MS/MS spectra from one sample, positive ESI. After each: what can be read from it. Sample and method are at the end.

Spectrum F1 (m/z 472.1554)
472.159: 604 "C20H22N7O7+ (precursor)"
470.179: 212
469.693: 100
467.008: 109
452.196: 115
452.141: 135
448.527: 106
419.134: 152
410.653: 115
387.108: 106
343.159: 109
337.656: 97
329.200: 149
323.134: 103 "C14H19N4O5+"
304.136: 112
297.104: 115
295.065: 100
292.114: 97
262.103: 123 "C9H16N3O6+"
236.135: 97
229.076: 97
178.074: 999 "C7H8N5O+"
177.012: 100
176.057: 129
175.046: 149 "C4H7N4O4+"
145.051: 149
142.053: 109
119.050: 123 "C8H7O+"
Annotation: Tentative composition C20H22N7O7+. Estimated probability 0.56. Elutes at 202 s.
Structure candidates for C20H21N7O7 [M+H]+, most likely first: 47% 10-Formyldihydrofolate, Nc1nc2c(c(=O)[nH]1)N=C(CN(C=O)c1ccc(C(=O)NC(CCC(=O)O)C(=O)O)cc1)CN2; 53% other

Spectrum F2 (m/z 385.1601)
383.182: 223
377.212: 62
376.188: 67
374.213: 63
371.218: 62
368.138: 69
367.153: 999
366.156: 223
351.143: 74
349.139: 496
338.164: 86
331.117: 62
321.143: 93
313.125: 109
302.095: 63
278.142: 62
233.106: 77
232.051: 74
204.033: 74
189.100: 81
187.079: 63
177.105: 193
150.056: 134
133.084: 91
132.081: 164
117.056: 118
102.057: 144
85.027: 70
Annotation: Losses from the precursor: 2 H2O to 349.139. Low-mass fragments fit 132.081 C9H10N+. Elutes at 211 s.

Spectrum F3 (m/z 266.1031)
266.105: 449 "C13H16NO5+ (precursor)"
264.147: 70
245.042: 82
238.109: 284 "C12H16NO4+"
229.102: 107
227.109: 85
220.131: 107
220.098: 109 "C12H14NO3+"
208.099: 102 "C11H14NO3+"
206.123: 70
194.075: 119
193.067: 281
192.102: 121 "C11H14NO2+"
192.067: 999 "C10H10NO3+"
190.078: 87
179.085: 90
173.079: 82
165.079: 107
153.169: 80
152.077: 119
148.080: 141
146.100: 92
146.059: 187
134.060: 70 "C8H8NO+"
131.072: 90 "C6H11O3+"
131.007: 73
108.044: 630 "C6H6NO+"
83.047: 70
Annotation: C13H16NO5+; most likely C13H15NO5 as [M+H]+. No structure assigned. Estimated probability 0.80. Elutes at 239 s.

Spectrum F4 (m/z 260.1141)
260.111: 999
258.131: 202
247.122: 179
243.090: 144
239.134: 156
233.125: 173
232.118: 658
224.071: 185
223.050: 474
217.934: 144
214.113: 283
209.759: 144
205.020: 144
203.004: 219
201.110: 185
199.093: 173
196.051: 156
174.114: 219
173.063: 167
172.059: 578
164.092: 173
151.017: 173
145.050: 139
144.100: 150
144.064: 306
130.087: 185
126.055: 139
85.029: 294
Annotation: Losses from the precursor: C3H2O3 to 174.114. Low-mass fragments fit 85.029 C4H5O2+. Elutes at 244 s.

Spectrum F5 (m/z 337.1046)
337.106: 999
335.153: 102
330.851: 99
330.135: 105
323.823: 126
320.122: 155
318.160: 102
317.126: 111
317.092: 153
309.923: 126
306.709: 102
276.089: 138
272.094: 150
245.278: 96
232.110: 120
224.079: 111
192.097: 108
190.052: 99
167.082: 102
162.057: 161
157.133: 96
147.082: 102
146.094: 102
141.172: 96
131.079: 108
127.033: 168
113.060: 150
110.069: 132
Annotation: Tentative composition C18H18NaO5+. This ion alone may not settle the call. Elutes at 210 s.

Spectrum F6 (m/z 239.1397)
239.139: 892 "C12H19N2O3+ (precursor)"
234.109: 42
226.031: 44
222.135: 184
221.129: 999 "C12H17N2O2+"
195.103: 46 "C11H15O3+"
195.060: 54
193.051: 81
192.068: 106
175.124: 478 "C11H15N2+"
174.064: 42
136.036: 49
134.065: 55
133.077: 116 "C8H9N2+"
120.087: 53
119.063: 87
110.055: 48
84.083: 40
Annotation: Tentative composition C12H19N2O3+. Estimated probability 0.55. Elutes at 225 s.

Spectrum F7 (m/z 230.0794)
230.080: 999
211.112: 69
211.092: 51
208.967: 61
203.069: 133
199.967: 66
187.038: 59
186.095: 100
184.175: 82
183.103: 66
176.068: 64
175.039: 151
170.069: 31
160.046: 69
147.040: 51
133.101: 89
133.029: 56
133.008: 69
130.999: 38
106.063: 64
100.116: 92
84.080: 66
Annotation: The ion is C11H13NNaO3+. This ion alone may not settle the call. Elutes at 242 s.

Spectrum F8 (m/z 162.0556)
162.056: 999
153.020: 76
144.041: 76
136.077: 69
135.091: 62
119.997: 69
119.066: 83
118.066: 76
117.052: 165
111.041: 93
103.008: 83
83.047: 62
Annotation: The ion is C9H8NO2+. Elutes at 229 s.

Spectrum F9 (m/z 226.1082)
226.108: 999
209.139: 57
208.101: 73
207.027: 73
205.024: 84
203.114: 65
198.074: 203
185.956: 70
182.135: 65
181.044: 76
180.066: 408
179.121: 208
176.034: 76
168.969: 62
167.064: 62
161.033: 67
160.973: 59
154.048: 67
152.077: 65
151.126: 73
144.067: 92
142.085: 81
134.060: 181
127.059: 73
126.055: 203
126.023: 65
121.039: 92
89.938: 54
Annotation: C11H16NO4+; most likely C11H15NO4 as [M+H]+. No structure assigned. Elutes at 207 s.

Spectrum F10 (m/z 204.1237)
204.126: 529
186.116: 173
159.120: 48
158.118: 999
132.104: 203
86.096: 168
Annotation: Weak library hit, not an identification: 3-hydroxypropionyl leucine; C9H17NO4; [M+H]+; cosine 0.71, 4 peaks. Tentative formulas, best first: C9H18NO4+, score 0.90. Top candidate: [M+H]+ of C9H17NO4. Under C9H18NO4+: peaks explained: 158.118 C8H16NO2+, 132.104 C6H14NO2+, 86.096 C5H12N+. Losses from the precursor: CH2O2 to 158.118. Elutes at 240 s.

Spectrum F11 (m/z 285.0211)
285.022: 488 "C10H10ClN4O2S+ (precursor)"
283.131: 85
279.040: 47
274.064: 58
269.115: 49
267.107: 54
256.008: 44
255.112: 46
247.309: 55
243.042: 51
242.169: 46
238.060: 58
219.872: 43
215.082: 52
210.078: 66
191.109: 63
188.853: 49
182.121: 52
180.065: 52
157.017: 62
156.012: 999 "C6H6NO2S+"
155.977: 58
140.011: 41
132.018: 47
108.044: 98 "C6H6NO+"
92.050: 193 "C6H6N+"
Annotation: [M+H]+ of C10H9ClN4O2S; best candidate, uncertain: Sulfachloropyridazine, Nc1ccc(S(=O)(=O)Nc2ccc(Cl)nn2)cc1. Class: Benzene and substituted derivatives. Estimated probability 0.58. Elutes at 247 s.
Structure candidates for C10H9ClN4O2S [M+H]+, most likely first: 58% Sulfachloropyridazine, Nc1ccc(S(=O)(=O)Nc2ccc(Cl)nn2)cc1; 35% Sulfaclozine, Nc1ccc(S(=O)(=O)Nc2cncc(Cl)n2)cc1; 3% sulfachlorpyrazine, Nc1ccc(S(=O)(=O)Nc2cnc(Cl)cn2)cc1; 4% other

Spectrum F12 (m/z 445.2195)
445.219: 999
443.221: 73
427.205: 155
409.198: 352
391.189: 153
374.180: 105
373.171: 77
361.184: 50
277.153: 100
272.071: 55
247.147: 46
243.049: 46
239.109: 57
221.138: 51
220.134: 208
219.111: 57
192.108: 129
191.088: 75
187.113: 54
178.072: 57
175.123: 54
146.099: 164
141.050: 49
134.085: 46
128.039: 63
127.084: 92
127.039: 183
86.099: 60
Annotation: Losses from the precursor: 2 H2O to 409.198, 3 H2O to 391.189. Elutes at 207 s.

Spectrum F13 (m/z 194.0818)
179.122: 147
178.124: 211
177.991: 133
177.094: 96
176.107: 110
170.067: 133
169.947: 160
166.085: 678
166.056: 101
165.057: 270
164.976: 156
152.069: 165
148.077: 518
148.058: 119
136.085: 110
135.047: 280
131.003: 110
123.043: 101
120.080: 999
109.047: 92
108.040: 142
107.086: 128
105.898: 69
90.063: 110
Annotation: C10H12NO3+; most likely C10H11NO3 as [M+H]+. No structure assigned. Elutes at 234 s.

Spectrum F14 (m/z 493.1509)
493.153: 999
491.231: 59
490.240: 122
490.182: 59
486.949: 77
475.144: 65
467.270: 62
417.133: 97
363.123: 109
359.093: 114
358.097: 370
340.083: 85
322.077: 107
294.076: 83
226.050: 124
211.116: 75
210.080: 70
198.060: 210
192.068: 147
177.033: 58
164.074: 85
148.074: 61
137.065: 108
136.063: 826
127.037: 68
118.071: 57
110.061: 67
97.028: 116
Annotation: Low-mass fragments fit 110.061 C6H8NO+. Elutes at 222 s.

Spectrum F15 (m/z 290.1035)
272.096: 52
245.100: 65
244.098: 999 "C14H14NO3+"
226.088: 287 "C14H12NO2+"
198.092: 647 "C13H12NO+"
196.077: 62 "C13H10NO+"
183.073: 60
181.066: 181 "C13H9O+"
131.051: 83
Annotation: C15H16NO5+; most likely C15H15NO5 as [M+H]+. No structure assigned. Estimated probability 0.84. Elutes at 236 s.

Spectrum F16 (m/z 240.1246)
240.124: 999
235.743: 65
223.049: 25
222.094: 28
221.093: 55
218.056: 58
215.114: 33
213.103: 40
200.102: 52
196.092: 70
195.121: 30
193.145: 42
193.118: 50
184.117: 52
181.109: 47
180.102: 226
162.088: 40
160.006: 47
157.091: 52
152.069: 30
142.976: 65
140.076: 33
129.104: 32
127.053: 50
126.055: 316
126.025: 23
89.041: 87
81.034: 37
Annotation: Tentative formulas, best first: C12H18NO4+, score 0.11. Low-mass fragments fit 129.104 C6H13N2O+, 81.034 C5H5O+. Elutes at 238 s.

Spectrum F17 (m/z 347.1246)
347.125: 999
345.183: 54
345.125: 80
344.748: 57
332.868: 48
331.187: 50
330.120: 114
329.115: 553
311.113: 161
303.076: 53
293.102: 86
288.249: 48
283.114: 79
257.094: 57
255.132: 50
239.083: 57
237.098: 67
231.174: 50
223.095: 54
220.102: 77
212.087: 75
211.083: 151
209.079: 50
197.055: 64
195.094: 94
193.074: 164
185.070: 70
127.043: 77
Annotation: Losses from the precursor: H2O to 329.115, C6H10O5 to 185.070. Elutes at 222 s.

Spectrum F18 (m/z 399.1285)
399.130: 999 "C17H20N4NaO6+ (precursor)"
397.210: 77
389.172: 57
384.233: 58
371.111: 52
343.105: 55 "C16H15N4O5+"
337.105: 74
331.020: 52
287.681: 75
275.108: 69
269.024: 54
257.073: 58 "C8H14N2NaO6+"
254.071: 50
253.071: 82
244.073: 52
236.091: 250
236.047: 52
228.088: 54 "C10H14NO5+"
197.076: 65 "C5H13N2O6+"
178.090: 58
175.047: 57
159.106: 52
143.118: 54 "C7H15N2O+"
133.084: 66
129.105: 83
127.041: 88 "C6H7O3+"
120.083: 88
87.100: 71
Annotation: Likely Riboflavin, Cc1cc2nc3c(=O)[nH]c(=O)nc-3n(CC(O)C(O)C(O)CO)c2cc1C (C17H20N4O6, [M+Na]+). Class: Pteridines and derivatives. This ion alone may not settle the call. Estimated probability 0.87. Elutes at 231 s.

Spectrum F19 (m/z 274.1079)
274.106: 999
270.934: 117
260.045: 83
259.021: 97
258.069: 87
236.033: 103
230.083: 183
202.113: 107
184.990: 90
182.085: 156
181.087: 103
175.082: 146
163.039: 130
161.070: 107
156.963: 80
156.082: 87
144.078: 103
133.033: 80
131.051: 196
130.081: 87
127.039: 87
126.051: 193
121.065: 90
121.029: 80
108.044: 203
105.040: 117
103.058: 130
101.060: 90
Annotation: Tentative composition C15H16NO4+. Elutes at 223 s.

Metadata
Sample origin: Mus musculus
Instrument: Bruker impact HD (Q-TOF)
Preparation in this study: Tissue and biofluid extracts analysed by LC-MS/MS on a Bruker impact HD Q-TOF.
Time: embryonic day 17.5
Material: maternal liver
Treatment: poly(I:C) (maternal immune stimulation)
Title: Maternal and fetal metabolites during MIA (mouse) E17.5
